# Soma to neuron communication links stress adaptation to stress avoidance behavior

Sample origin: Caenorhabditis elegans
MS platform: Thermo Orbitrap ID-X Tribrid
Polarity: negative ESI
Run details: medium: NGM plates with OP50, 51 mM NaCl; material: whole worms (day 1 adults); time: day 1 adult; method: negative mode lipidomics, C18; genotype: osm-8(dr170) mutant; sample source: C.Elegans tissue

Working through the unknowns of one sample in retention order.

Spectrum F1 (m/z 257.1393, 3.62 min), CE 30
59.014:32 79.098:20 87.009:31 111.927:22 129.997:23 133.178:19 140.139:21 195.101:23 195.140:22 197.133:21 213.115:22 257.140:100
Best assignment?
Tentative composition C13H21O5-. This scan alone may not settle the call. The spectrum may be mixed.

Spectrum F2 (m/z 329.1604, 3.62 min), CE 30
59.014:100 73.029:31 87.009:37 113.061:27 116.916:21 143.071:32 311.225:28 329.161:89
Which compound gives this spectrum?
Ion formula C16H25O7-; adduct and structure open. This scan alone may not settle the call.
Peak formulas, by exact mass: 59.014 = C2H3O2-; 73.029 = C3H5O2-; 87.009 = C3H3O3-; 113.061 = C6H9O2-; 143.071 = C7H11O3- (C9H14O4 lost); 329.161 = precursor

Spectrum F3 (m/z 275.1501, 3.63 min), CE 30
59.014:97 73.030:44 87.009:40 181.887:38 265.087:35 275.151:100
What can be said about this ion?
Tentative composition C13H23O6-.
Peak formulas, by exact mass: 59.014 = C2H3O2-; 73.030 = C3H5O2-; 87.009 = C3H3O3- (C10H20O3 lost); 275.151 = precursor

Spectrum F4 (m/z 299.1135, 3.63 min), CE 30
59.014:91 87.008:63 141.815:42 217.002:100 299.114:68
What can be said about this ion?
Ion formula C14H19O7-; adduct and structure open. This scan alone may not settle the call. The spectrum may be mixed.
Peak formulas, by exact mass: 59.014 = C2H3O2-; 87.008 = C3H3O3-; 299.114 = precursor

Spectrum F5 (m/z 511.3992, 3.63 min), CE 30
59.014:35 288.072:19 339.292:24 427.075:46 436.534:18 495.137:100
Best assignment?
Tentative composition C30H55O6-. This scan alone may not settle the call. Some main peaks are unassigned, so the spectrum may be mixed.

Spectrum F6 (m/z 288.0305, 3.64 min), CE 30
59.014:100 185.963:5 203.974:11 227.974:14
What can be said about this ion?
Formula candidates: C11H12Cl2N3O2- (85% of fragment height). The first would be C11H13Cl2N3O2 as [M-H]-. Under C11H12Cl2N3O2-: fragment formulas: 227.974 C8H4Cl2N3O-, 203.974 C6H4Cl2N3O-, 185.963 C6H2Cl2N3-, 59.014 C2H3O2-. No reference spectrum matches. The spectrum may be mixed.

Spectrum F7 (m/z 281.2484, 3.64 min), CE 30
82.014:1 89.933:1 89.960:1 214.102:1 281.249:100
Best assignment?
Ion formula C18H33O2-; adduct and structure open. This scan alone may not settle the call.

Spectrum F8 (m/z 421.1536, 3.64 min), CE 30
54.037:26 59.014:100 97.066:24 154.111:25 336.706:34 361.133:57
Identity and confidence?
Losses from the precursor: C2H4O2 to 361.133. No formula scored well. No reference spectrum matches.

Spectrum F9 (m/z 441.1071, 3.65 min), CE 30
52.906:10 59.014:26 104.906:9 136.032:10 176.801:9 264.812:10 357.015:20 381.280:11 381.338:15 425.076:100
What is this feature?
Tentative composition C20H18ClN6O4-. This scan alone may not settle the call. The spectrum may be mixed.
Peak formulas, by exact mass: 59.014 = C2H3O2-; 425.076 = C19H14ClN6O4- (CH4 lost)
Ranked candidates for C20H18N6O4 [M+Cl]-: CC(=O)OCCN(CCC#N)c1ccc(N=Nc2ccc([N+](=O)[O-])cc2C#N)cc1 0.29; none of these 0.71

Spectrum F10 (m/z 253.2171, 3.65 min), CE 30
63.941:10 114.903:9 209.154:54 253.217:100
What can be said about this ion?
Likely formula C16H30O2 ([M-H]-, ion C16H29O2-). The spectrum may be mixed.
Peak formulas, by exact mass: 209.154 = C13H21O2- (C3H8 lost); 253.217 = precursor

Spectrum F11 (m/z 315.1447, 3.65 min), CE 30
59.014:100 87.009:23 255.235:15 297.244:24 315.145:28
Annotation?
Tentative composition C15H23O7-. This scan alone may not settle the call.
Peak formulas, by exact mass: 59.014 = C2H3O2-; 87.009 = C3H3O3-; 315.145 = precursor

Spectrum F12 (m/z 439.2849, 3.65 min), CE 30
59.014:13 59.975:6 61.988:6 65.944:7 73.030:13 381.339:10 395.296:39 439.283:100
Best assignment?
Tentative composition C28H39O4-. This scan alone may not settle the call. The spectrum may be mixed.
Peak formulas, by exact mass: 59.014 = C2H3O2-; 73.030 = C3H5O2-; 395.296 = C27H39O2- (CO2 lost); 439.283 = precursor

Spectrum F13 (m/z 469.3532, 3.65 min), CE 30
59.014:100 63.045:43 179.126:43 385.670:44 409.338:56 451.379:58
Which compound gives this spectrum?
Tentative composition C27H49O6-. This scan alone may not settle the call. The spectrum may be mixed.

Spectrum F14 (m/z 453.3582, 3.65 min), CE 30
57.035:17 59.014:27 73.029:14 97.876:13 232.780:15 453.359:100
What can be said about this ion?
Tentative composition C27H49O5-. This scan alone may not settle the call.
Peak formulas, by exact mass: 57.035 = C3H5O-; 59.014 = C2H3O2-; 73.029 = C3H5O2-; 453.359 = precursor

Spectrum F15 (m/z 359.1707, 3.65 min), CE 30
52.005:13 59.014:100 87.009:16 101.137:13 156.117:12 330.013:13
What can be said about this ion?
Tentative composition C17H27O8-. The spectrum may be mixed.
Peak formulas, by exact mass: 59.014 = C2H3O2-; 87.009 = C3H3O3-

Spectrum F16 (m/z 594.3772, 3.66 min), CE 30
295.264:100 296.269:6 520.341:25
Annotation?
Tentatively the lipid LPC 19:1 (C27H54NO7P, [M+CH3COO]-).
Peak formulas, by exact mass: 295.264 = C19H35O2-; 520.341 = C26H51NO7P- (C3H6O2 lost)
